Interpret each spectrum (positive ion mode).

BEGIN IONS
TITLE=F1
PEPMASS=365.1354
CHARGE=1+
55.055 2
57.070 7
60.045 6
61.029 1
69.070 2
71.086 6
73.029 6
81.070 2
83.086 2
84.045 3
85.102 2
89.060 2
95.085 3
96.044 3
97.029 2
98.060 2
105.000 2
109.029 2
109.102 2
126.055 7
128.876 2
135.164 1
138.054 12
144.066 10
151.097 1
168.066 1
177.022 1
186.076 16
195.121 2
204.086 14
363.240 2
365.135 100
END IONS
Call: C20H22NaO5+; most likely C20H22O5 as [M+Na]+. No structure assigned. Retention 3.1 min.

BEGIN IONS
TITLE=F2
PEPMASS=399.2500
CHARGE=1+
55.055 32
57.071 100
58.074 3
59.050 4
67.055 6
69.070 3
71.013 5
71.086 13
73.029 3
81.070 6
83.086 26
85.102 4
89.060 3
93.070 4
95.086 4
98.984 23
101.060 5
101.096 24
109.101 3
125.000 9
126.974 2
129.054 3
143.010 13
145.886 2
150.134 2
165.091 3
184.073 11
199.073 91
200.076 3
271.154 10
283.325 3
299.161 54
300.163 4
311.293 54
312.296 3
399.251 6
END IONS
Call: [M+H]+ of C18H39O7P; a weak lead is Tri(butoxyethyl)phosphate, CCCCOCCOP(=O)(OCCOCCCC)OCCOCCCC or something close to it. Retention 3.1 min.
Annotated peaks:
- 399.251: precursor
- 299.161: C12H28O6P+
- 199.073: C6H16O5P+
- 184.073: C9H12O4+•
- 143.010: C2H8O5P+
- 125.000: C2H6O4P+
- 101.096: C6H13O+
- 101.060: C5H9O2+
- 98.984: H4O4P+
- 85.102: C6H13+
- 83.086: C6H11+
- 81.070: C6H9+
- 71.086: C5H11+
- 71.013: C3H3O2+
- 67.055: C5H7+
- 57.071: C4H9+
- 55.055: C4H7+
Chance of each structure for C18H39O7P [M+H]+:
- Tri(butoxyethyl)phosphate, CCCCOCCOP(=O)(OCCOCCCC)OCCOCCCC, p=41%
- other, p=59%

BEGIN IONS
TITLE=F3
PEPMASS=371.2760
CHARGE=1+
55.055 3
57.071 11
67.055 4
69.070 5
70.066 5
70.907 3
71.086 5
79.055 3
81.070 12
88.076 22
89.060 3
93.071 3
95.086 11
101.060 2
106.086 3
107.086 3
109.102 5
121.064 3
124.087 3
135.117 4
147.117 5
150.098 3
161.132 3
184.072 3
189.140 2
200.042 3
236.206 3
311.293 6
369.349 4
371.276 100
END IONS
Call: Small ions: 161.132 C12H17+, 147.117 C11H15+, 135.117 C10H15+, 124.087 C6H10N3+, 109.102 C8H13+, 107.086 C8H11+, 106.086 C4H12NO2+, 101.060 C5H9O2+, 95.086 C7H11+, 89.060 C4H9O2+, 88.076 C4H10NO+, 81.070 C6H9+, 79.055 C6H7+, 71.086 C5H11+, 70.066 C4H8N+, 69.070 C5H9+, 67.055 C5H7+, 57.071 C4H9+, 55.055 C4H7+. Often a marker: 70.066 (proline immonium); isomers are possible. Candidate ion formulas, none certain: C17H35N6O3+, score 0.11. Retention 3.1 min.

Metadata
MS platform: Q Exactive Plus
Study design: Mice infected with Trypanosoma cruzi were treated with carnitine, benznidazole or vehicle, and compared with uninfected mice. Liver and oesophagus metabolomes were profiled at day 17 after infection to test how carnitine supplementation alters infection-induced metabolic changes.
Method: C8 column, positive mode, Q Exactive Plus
Run type: pooled QC
Study: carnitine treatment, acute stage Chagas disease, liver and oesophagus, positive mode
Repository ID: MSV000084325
